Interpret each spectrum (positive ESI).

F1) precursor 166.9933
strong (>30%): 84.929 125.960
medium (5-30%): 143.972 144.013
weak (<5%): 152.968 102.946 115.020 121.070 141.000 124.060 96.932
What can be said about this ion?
Likely inorganic or metal-containing ion. RT = 0.7 min

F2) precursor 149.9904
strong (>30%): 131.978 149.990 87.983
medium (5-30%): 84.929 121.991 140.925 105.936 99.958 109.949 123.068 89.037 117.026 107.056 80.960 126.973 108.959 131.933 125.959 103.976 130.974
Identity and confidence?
Likely inorganic or metal-containing ion. RT = 0.7 min

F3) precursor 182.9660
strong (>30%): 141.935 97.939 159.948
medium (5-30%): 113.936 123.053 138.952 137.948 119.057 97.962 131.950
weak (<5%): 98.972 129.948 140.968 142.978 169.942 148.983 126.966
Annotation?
Likely inorganic or metal-containing ion. RT = 1.1 min

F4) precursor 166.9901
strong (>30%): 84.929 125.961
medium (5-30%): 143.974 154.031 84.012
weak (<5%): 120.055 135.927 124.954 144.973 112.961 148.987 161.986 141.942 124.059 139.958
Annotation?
Likely inorganic or metal-containing ion. RT = 1.3 min

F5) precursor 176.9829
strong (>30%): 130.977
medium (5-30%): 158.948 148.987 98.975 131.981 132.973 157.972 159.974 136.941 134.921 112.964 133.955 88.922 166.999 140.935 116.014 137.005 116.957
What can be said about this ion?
Likely inorganic or metal-containing ion. RT = 1.3 min

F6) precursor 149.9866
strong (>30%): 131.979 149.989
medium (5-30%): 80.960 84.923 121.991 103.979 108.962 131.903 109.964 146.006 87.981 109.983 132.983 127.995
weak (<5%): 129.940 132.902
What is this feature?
Likely inorganic or metal-containing ion. RT = 1.6 min

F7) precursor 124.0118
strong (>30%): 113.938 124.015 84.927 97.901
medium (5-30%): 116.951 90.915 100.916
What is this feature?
Likely inorganic or metal-containing ion. RT = 2.5 min

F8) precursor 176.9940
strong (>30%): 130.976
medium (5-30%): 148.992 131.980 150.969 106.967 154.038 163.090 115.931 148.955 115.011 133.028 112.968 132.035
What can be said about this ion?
Likely inorganic or metal-containing ion. RT = 2.6 min

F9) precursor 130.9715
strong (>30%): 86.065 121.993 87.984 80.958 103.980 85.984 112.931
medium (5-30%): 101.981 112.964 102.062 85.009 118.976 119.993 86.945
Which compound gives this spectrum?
Likely inorganic or metal-containing ion. RT = 2.9 min

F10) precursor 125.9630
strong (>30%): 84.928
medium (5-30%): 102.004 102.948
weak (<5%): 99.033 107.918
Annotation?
Likely inorganic or metal-containing ion. RT = 3.5 min

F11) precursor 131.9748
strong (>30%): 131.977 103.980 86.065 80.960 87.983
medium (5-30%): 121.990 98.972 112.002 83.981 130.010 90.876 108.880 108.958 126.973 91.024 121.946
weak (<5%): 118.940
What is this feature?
Likely inorganic or metal-containing ion. RT = 3.6 min

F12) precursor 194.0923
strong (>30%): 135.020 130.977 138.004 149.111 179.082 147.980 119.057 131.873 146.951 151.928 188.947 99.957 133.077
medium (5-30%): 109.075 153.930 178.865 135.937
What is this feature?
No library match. No confident formula. Low-mass fragments fit 133.077 C8H9N2+, 109.075 C6H9N2+. RT = 3.9 min

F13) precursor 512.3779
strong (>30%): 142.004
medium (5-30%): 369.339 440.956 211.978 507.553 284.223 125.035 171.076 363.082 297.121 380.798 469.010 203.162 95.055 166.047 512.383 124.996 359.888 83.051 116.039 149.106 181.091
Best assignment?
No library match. No confident formula. Low-mass fragments fit 171.076 C7H11N2O3+, 125.035 C5H5N2O2+. RT = 4.4 min

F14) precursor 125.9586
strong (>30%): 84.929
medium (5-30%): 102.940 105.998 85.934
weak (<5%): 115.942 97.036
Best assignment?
Likely inorganic or metal-containing ion. A better scan would help confirm this. RT = 4.5 min

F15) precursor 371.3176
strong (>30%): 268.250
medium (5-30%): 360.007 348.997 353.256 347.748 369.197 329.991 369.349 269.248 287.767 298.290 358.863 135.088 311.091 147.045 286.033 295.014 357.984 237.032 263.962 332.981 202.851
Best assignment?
Best ion formula, uncertain: C22H43O4+. Some main peaks are unassigned, so the spectrum may be mixed. RT = 5.2 min

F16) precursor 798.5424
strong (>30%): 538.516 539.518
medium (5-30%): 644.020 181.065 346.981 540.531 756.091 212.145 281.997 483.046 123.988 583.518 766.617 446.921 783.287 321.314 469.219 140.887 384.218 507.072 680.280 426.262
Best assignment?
Tentatively the lipid SHexCer 34:0;O3 (C40H79NO12S, [M+H]+). RT = 5.8 min.
Fragment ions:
- 123.988 = CH2NO6+
- 181.065 = C13H9O+
- 321.314 = C22H41O+
- 384.218 = C23H30NO4+
- 426.262 = C26H36NO4+
- 538.516 = C34H68NO3+

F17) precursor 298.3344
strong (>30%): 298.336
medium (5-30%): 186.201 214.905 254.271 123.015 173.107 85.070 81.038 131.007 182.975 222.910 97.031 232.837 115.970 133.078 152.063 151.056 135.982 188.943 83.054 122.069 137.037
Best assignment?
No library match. No confident formula. RT = 5.8 min

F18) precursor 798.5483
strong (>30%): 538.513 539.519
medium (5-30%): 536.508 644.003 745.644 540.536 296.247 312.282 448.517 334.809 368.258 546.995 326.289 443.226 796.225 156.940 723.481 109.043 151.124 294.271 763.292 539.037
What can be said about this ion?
Likely the lipid PI-Cer 34:0;O3 (C40H80NO12P, [M+H]+). A better scan would help confirm this. RT = 6.2 min.
Fragment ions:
- 540.536 = C34H70NO3+
- 723.481 = C37H72O11P+ (loss of C3H9NO)

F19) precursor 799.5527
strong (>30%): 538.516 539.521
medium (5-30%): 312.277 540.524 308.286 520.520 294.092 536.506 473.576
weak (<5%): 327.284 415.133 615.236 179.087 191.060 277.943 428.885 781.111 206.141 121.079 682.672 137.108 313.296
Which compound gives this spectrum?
Best ion formula, uncertain: C40H81NO12P+. What was isolated is the M+1 isotope of that ion. RT = 6.2 min

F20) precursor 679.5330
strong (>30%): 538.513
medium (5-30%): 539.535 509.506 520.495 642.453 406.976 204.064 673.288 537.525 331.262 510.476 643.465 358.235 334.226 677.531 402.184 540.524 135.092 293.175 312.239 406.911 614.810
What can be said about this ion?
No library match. No confident formula. Neutral losses: C2H8NO4P to 538.513. Low-mass fragments fit 135.092 C8H11N2+. RT = 6.3 min

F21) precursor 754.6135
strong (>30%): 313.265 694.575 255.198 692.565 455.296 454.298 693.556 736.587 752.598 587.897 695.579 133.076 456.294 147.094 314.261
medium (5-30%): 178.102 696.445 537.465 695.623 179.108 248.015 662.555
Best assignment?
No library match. No confident formula. Low-mass fragments fit 133.076 C8H9N2+. RT = 6.7 min

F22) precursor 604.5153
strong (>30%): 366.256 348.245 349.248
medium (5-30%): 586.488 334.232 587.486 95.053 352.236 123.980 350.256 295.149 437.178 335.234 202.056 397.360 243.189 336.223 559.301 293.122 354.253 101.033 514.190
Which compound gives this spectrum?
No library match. No confident formula. Neutral losses: NH3 to 587.486. RT = 7.2 min

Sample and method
Instrument: maXis
Run details: run type: blank
Dataset: 20200205 FecalKit LCMS Evaluation
Accession: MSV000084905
